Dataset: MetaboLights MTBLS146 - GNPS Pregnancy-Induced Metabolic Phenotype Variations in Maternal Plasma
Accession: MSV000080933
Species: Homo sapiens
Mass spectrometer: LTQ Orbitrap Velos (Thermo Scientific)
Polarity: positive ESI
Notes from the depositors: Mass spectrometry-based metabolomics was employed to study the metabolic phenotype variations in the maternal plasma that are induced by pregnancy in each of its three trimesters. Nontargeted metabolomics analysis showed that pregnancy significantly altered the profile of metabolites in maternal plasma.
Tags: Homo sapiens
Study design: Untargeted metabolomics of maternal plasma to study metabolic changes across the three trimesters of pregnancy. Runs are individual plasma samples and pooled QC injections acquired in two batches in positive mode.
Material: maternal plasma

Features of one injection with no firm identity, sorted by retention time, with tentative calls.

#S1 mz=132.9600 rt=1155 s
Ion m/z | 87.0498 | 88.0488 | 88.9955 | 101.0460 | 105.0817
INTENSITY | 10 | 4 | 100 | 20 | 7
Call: Likely inorganic or metal-containing ion. A better scan would help confirm this. Estimated probability 0.78.

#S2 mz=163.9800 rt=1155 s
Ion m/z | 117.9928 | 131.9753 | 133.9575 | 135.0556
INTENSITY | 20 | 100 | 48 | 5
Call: Likely inorganic or metal-containing ion. A better scan would help confirm this. Estimated probability 0.78.

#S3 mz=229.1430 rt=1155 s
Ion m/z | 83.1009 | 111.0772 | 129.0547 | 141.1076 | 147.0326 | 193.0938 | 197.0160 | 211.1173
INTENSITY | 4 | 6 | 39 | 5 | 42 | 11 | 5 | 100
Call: Ion formula probably C12H21O4+. A better scan would help confirm this. Much of the strong signal is not assigned to this ion.

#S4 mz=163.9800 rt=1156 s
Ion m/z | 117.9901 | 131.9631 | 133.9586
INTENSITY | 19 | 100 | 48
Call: Likely inorganic or metal-containing ion. Estimated probability 0.80.

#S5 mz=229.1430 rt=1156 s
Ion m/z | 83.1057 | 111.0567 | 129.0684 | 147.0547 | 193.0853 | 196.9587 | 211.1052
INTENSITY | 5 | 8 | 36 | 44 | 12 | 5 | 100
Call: Composition C12H21O4+; not identified further. A better scan would help confirm this. Much of the strong signal is not assigned to this ion.

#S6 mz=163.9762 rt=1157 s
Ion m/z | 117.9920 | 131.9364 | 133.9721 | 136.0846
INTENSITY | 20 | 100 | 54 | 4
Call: Likely inorganic or metal-containing ion. A better scan would help confirm this. Estimated probability 0.69.

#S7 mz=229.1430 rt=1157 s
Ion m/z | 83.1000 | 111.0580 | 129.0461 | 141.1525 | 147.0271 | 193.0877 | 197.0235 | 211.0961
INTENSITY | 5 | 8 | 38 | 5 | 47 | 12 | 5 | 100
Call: Ion formula probably C12H21O4+. A better scan would help confirm this. Much of the strong signal is not assigned to this ion.

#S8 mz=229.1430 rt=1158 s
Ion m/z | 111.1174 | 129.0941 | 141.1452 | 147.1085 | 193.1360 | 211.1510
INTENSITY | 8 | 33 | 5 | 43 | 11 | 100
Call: Ion formula probably C12H21O4+. A better scan would help confirm this. Much of the strong signal is not assigned to this ion.

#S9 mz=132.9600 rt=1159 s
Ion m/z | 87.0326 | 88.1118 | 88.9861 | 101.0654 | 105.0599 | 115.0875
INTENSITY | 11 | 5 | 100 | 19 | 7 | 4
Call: Likely inorganic or metal-containing ion. A better scan would help confirm this. Estimated probability 0.78.

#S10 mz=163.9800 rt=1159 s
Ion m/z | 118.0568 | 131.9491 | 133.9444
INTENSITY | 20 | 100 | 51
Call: Likely inorganic or metal-containing ion. A better scan would help confirm this. Estimated probability 0.78.

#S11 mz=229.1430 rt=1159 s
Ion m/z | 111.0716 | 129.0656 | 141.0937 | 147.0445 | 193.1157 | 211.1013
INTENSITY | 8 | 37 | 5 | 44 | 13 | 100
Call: Ion formula probably C12H21O4+. A better scan would help confirm this. Much of the strong signal is not assigned to this ion.

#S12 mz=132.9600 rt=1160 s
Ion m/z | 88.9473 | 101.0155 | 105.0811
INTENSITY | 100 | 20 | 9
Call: Likely inorganic or metal-containing ion. A better scan would help confirm this. Estimated probability 0.78.

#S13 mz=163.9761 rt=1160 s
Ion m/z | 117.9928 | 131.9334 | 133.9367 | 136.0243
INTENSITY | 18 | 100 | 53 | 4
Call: Likely inorganic or metal-containing ion. A better scan would help confirm this. Estimated probability 0.73.

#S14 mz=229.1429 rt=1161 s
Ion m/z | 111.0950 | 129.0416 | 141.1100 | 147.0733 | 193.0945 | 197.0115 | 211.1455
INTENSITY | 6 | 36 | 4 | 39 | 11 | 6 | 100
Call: Ion formula probably C12H21O4+. A better scan would help confirm this. Much of the strong signal is not assigned to this ion.

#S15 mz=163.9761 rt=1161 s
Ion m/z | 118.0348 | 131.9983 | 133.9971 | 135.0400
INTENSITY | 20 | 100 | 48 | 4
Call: Likely inorganic or metal-containing ion. A better scan would help confirm this. Estimated probability 0.75.

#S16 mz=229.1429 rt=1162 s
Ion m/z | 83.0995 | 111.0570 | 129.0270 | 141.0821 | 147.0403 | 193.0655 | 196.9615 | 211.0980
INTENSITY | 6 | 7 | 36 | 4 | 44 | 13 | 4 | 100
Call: Ion formula probably C12H21O4+. A better scan would help confirm this. Much of the strong signal is not assigned to this ion.

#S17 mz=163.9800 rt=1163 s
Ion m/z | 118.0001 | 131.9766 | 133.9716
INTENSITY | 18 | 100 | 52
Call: Likely inorganic or metal-containing ion. A better scan would help confirm this. Estimated probability 0.78.

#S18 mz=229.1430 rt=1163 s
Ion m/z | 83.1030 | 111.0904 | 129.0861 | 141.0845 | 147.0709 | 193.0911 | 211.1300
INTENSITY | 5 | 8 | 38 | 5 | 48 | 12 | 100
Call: Ion formula probably C12H21O4+. A better scan would help confirm this.

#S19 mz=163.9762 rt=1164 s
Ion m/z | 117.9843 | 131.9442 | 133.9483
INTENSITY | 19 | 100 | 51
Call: Likely inorganic or metal-containing ion. A better scan would help confirm this. Estimated probability 0.72.

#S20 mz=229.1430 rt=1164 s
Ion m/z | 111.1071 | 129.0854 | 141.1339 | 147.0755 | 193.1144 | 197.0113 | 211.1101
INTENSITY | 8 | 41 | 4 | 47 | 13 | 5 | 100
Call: Ion formula probably C12H21O4+. A better scan would help confirm this. Much of the strong signal is not assigned to this ion.

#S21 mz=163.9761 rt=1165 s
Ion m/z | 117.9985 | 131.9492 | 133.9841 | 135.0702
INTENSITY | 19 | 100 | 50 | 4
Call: Likely inorganic or metal-containing ion. A better scan would help confirm this. Estimated probability 0.71.

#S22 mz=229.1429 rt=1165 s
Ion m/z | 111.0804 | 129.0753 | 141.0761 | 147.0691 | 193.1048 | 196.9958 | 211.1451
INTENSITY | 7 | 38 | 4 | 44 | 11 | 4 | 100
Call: Composition C12H21O4+; not identified further. A better scan would help confirm this. Much of the strong signal is not assigned to this ion.

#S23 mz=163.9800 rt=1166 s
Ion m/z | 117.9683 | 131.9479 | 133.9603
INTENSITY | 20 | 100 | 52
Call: Likely inorganic or metal-containing ion. A better scan would help confirm this. Estimated probability 0.78.

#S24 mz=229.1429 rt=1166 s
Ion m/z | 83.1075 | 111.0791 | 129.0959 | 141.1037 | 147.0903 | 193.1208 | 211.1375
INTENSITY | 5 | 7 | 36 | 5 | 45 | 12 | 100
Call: Neutral losses: 2 H2O to 193.1208. Ion formula probably C12H21O4+. A better scan would help confirm this. Much of the strong signal is not assigned to this ion.

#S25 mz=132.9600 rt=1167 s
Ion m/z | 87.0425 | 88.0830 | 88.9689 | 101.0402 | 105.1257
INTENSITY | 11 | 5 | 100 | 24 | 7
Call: Likely inorganic or metal-containing ion. A better scan would help confirm this. Estimated probability 0.78.
